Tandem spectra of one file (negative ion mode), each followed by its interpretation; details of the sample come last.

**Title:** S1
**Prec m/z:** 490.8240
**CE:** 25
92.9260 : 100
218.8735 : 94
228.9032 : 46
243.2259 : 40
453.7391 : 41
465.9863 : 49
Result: Reads as inorganic or metal-containing ion. Retention time: 18.8 min.

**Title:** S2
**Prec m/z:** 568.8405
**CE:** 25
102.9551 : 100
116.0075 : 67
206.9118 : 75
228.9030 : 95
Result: Reads as inorganic or metal-containing ion. Retention time: 18.8 min.

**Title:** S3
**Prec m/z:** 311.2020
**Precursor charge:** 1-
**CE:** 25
149.0963 : 18 [C10H13O-]
173.9918 : 2
174.9550 : 5
199.1362 : 3
222.8496 : 6
311.2001 : 100 [C21H27O2- (precursor)]
Result: Ion C21H27O2-, likely [M-H]- of C21H28O2; structure open. Likely class: Benzene and substituted derivatives. Retention time: 18.8 min.
Ranked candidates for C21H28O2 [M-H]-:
9% 2-tert-butyl-4-[(3-tert-butyl-4-hydroxyphenyl)methyl]phenol, CC(C)(C)c1cc(Cc2ccc(O)c(C(C)(C)C)c2)ccc1O
7% Cc1cc(O)c(C(C)C)cc1Cc1cc(C(C)C)c(O)cc1C
7% 2-[(3,5-diethyl-2-hydroxyphenyl)methyl]-4,6-diethylphenol, CCc1cc(CC)c(O)c(Cc2cc(CC)cc(CC)c2O)c1
6% 4-tert-butyl-2-[(5-tert-butyl-2-hydroxyphenyl)methyl]phenol, CC(C)(C)c1ccc(O)c(Cc2cc(C(C)(C)C)ccc2O)c1
4% 2-tert-butyl-6-[(3-tert-butyl-2-hydroxyphenyl)methyl]phenol, CC(C)(C)c1cccc(Cc2cccc(C(C)(C)C)c2O)c1O
67% something else

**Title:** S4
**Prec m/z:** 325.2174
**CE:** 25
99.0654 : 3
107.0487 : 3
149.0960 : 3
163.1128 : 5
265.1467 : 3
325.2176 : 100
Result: The ion is C22H29O2-. This scan alone may not settle the call. Retention time: 18.8 min.

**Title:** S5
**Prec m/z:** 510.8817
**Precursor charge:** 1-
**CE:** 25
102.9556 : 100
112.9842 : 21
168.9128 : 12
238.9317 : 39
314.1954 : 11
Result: Reads as inorganic or metal-containing ion. Retention time: 18.8 min.

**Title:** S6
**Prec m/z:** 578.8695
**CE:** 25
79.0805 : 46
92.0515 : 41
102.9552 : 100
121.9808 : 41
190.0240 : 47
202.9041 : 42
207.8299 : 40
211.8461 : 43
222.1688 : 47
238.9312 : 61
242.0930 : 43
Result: Probably not a sample metabolite as such: salt cluster ion, C8H8O16ClNa8-. This scan alone may not settle the call. Retention time: 18.8 min.

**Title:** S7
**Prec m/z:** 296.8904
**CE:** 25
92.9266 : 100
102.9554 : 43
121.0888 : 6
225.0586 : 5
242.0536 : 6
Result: Probably not a sample metabolite as such: salt cluster ion, C3H3O6Cl2Na4-. This scan alone may not settle the call. Retention time: 18.8 min.

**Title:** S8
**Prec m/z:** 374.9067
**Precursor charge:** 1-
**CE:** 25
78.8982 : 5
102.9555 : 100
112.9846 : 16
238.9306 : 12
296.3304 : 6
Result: Probably not a sample metabolite as such: salt cluster ion, C5H5O10ClNa5-. This scan alone may not settle the call. Retention time: 18.8 min.

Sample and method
Species: Homo sapiens
Instrument: Thermo Q Exactive Orbitrap
Genotype: STBD1 knockdown (shSTBD1)
Method: negative ion mode
Extract: methanol-chloroform lipid extraction
Material: renal cancer cells
Medium: DMEM with 10% fetal bovine serum
Strain: RCC4
Study: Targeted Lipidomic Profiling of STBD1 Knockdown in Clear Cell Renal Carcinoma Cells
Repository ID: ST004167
